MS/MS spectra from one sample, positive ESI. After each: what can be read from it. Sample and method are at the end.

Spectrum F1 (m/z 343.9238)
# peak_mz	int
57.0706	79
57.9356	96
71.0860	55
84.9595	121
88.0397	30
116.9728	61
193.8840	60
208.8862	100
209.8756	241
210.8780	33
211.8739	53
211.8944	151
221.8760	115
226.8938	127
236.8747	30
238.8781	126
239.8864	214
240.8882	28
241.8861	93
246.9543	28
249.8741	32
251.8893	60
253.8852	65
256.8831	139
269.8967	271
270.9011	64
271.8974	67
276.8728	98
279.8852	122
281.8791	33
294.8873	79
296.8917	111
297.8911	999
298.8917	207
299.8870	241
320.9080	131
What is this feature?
Likely inorganic or metal-containing ion. Confidence 0.80. tR 7.7 min.

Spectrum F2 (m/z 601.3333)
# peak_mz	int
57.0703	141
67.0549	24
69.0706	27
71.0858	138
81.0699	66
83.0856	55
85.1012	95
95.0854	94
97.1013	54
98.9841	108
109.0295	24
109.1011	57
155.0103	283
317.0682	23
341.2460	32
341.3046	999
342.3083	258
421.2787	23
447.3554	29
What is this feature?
Probably LPI 18:0, C27H53O12P, as [M+H]+. Confidence 0.73. tR 7.7 min.
Peak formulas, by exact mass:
m/z 57.0703 C4H9+
m/z 71.0858 C5H11+
m/z 81.0699 C6H9+
m/z 83.0856 C6H11+
m/z 85.1012 C6H13+
m/z 95.0854 C7H11+
m/z 97.1013 C7H13+
m/z 98.9841 H4O4P+
m/z 109.1011 C8H13+
m/z 155.0103 C3H8O5P+
m/z 341.3046 C21H41O3+

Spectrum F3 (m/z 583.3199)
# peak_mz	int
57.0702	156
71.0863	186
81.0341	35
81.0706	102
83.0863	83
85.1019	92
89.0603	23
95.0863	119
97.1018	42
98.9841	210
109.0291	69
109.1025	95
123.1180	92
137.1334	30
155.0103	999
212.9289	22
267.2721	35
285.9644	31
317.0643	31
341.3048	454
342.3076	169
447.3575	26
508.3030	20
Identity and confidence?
Probably LPI 18:0, C27H53O12P, as [M+H-H2O]+. Confidence 0.70. tR 7.7 min.
Peak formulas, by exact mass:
m/z 57.0702 C4H9+
m/z 71.0863 C5H11+
m/z 81.0706 C6H9+
m/z 83.0863 C6H11+
m/z 85.1019 C6H13+
m/z 95.0863 C7H11+
m/z 97.1018 C7H13+
m/z 98.9841 H4O4P+
m/z 109.0291 C6H5O2+
m/z 155.0103 C3H8O5P+
m/z 341.3048 C21H41O3+

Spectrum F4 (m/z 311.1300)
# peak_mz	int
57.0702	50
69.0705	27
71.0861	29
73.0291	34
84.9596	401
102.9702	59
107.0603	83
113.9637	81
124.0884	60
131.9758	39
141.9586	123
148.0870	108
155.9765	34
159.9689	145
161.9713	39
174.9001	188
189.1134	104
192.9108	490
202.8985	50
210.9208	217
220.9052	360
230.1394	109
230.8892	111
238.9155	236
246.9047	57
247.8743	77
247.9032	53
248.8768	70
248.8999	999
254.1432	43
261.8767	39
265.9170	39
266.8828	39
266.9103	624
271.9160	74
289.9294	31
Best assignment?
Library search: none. No confident formula. Low-mass fragments fit 107.0603 C6H7N2+, 57.0702 C4H9+. tR 7.8 min.

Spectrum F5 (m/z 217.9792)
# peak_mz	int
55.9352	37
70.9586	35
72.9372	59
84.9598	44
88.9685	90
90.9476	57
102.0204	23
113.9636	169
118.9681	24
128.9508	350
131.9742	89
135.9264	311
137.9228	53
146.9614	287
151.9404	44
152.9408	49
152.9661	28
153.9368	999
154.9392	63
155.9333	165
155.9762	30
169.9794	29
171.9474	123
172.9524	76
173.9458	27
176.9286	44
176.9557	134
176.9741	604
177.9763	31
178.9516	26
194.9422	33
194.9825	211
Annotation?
Likely inorganic or metal-containing ion. Confidence 0.80. tR 7.8 min.

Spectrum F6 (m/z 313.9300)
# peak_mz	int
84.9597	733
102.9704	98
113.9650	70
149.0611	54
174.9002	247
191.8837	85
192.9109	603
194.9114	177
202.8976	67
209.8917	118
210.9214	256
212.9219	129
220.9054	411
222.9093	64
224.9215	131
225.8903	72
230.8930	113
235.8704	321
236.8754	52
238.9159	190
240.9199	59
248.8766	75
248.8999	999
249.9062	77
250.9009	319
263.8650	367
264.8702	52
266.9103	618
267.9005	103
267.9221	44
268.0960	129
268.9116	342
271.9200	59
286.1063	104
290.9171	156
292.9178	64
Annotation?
Likely inorganic or metal-containing ion. Confidence 0.80. tR 7.8 min.

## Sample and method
Species: Homo sapiens
Mass spectrometer: Q Exactive
Preparation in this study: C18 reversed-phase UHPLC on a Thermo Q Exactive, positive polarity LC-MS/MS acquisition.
Material: feces
Method: C18 RP-UHPLC, positive mode, Q Exactive
Dataset: ONR HumanStudy
Accession: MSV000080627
